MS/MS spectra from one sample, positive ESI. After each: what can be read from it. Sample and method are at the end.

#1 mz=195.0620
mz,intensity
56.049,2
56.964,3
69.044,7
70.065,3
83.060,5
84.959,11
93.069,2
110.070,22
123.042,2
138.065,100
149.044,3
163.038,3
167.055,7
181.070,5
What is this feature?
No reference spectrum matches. Formula: undetermined. Small ions: 138.065 C6H8N3O+, 69.044 C3H5N2+. Elutes at 11.3 min.

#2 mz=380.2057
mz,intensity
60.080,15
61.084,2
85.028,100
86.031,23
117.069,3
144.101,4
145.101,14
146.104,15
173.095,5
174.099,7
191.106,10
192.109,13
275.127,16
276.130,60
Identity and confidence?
Likely formula C20H29NO6 ([M+H]+, ion C20H30NO6+). Elutes at 11.3 min.
Fragment ions: 60.080: C3H10N+; 85.028: C4H5O2+; 144.101: C7H14NO2+; 145.101: C11H13+; 173.095: C12H13O+; 191.106: C12H15O2+

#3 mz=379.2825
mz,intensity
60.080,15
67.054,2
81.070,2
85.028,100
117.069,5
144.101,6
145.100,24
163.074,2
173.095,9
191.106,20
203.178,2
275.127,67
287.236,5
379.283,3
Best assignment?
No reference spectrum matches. Formula: undetermined. Small ions: 145.100 C11H13+, 144.101 C7H14NO2+, 117.069 C9H9+, 85.028 C4H5O2+, 60.080 C3H10N+. Often a marker: 85.028 (the acylcarnitine marker); isomers are possible. Elutes at 11.3 min.

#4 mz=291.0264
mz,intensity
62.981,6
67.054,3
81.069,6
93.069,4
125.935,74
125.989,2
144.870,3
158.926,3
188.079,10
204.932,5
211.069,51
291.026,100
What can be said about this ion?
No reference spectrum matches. Formula: undetermined. Precursor loses SO3 to 211.069. Small ions: 93.069 C7H9+, 81.069 C6H9+. Elutes at 11.3 min.

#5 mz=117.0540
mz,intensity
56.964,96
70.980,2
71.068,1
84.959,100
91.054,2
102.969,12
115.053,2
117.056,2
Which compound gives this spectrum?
Tentative composition C5H9O3+. This spectrum alone may not be enough to confirm it. Some main peaks are unassigned, so the spectrum may be mixed. Elutes at 11.3 min.

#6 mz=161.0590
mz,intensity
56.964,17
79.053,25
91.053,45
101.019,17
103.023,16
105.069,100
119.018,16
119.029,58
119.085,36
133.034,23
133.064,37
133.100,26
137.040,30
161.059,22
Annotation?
Composition C10H9O2+; not identified further. A better scan would help confirm this. Elutes at 11.4 min.

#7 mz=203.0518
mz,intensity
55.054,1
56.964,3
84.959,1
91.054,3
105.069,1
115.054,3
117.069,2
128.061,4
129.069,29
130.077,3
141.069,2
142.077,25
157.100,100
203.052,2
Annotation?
Tentative composition C6H12NaO6+. This spectrum alone may not be enough to confirm it. Some main peaks are unassigned, so the spectrum may be mixed. Elutes at 11.5 min.

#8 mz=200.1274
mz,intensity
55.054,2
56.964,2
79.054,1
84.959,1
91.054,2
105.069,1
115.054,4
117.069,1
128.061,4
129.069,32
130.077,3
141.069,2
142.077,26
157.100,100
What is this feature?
Tentative composition C10H18NO3+. Some main peaks are unassigned, so the spectrum may be mixed. Elutes at 11.5 min.

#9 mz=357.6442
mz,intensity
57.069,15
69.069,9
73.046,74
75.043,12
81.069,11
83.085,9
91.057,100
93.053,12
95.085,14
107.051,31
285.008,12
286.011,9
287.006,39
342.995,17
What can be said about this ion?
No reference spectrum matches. Formula: undetermined. Small ions: 95.085 C7H11+, 93.053 C3H9O3+, 83.085 C6H11+, 81.069 C6H9+, 69.069 C5H9+, 57.069 C4H9+. Elutes at 11.5 min.

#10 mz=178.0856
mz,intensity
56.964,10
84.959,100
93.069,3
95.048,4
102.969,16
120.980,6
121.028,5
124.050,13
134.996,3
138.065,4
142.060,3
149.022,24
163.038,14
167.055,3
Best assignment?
Composition C10H12NO2+; not identified further. Another ion of the same compound would help confirm this. Some main peaks are unassigned, so the spectrum may be mixed. Elutes at 11.5 min.

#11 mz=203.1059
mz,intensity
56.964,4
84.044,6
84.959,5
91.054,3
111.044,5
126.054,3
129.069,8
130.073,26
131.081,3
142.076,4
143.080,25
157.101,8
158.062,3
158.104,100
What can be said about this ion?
Composition C13H15O2+; not identified further. A better scan would help confirm this. Some main peaks are unassigned, so the spectrum may be mixed. Elutes at 11.5 min.

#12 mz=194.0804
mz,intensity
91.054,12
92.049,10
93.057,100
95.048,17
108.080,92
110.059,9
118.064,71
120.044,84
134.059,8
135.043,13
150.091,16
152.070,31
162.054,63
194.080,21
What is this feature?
[M+H]+ of C10H11NO3; best candidate, uncertain: methyl 4-acetamidobenzoate, COC(=O)c1ccc(NC(C)=O)cc1. Class: Benzene and substituted derivatives. Elutes at 11.6 min.
Fragment ions: 91.054: C7H7+; 92.049: C6H6N+; 93.057: C6H7N+•; 95.048: C6H7O+ (loss of C4H5NO2); 108.080: C7H10N+ (loss of C3H2O3); 110.059: C6H8NO+ (loss of C4H4O2); 118.064: C8H8N+ (loss of C2H4O3); 120.044: C7H6NO+ (loss of C3H6O2); 134.059: C8H8NO+ (loss of C2H4O2); 135.043: C8H7O2+ (loss of C2H5NO); 150.091: C9H12NO+ (loss of CO2); 152.070: C8H10NO2+ (loss of C2H2O); 162.054: C9H8NO2+ (loss of CH4O); 194.080: C10H12NO3+ (precursor)
Candidates for C10H11NO3 [M+H]+, with the chance of each: 0.66 methyl 4-acetamidobenzoate, COC(=O)c1ccc(NC(C)=O)cc1; 0.34 other

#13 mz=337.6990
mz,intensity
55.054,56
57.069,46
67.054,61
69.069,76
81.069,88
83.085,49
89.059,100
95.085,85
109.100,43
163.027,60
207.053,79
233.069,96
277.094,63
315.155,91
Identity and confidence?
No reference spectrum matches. Formula: undetermined. Small ions: 109.100 C8H13+, 95.085 C7H11+, 89.059 C4H9O2+, 83.085 C6H11+, 81.069 C6H9+, 69.069 C5H9+, 67.054 C5H7+, 57.069 C4H9+, 55.054 C4H7+. Often a marker: 89.059 (polyethylene glycol unit); isomers are possible. Elutes at 11.8 min.

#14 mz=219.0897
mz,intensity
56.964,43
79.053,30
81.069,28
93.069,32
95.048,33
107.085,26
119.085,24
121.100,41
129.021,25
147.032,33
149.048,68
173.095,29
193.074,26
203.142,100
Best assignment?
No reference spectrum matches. Formula: undetermined. Small ions: 107.085 C8H11+, 95.048 C6H7O+, 93.069 C7H9+, 81.069 C6H9+, 79.053 C6H7+. Elutes at 11.9 min.

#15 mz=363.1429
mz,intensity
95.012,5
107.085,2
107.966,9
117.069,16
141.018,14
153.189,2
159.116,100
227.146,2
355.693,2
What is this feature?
Tentative composition C19H23O7+. Elutes at 11.9 min.
Fragment ions: 95.012: C5H3O2+; 117.069: C9H9+; 141.018: C6H5O4+; 159.116: C12H15+

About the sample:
Organism or sample type: Homo sapiens
Mass spectrometer: Orbitrap Fusion Lumos
Sample metadata: material: plasma (NIST RM 8231 suite); group: suite 2 material C; extract: cold ethanol protein precipitation; method: C18 HSS T3, positive mode
Study: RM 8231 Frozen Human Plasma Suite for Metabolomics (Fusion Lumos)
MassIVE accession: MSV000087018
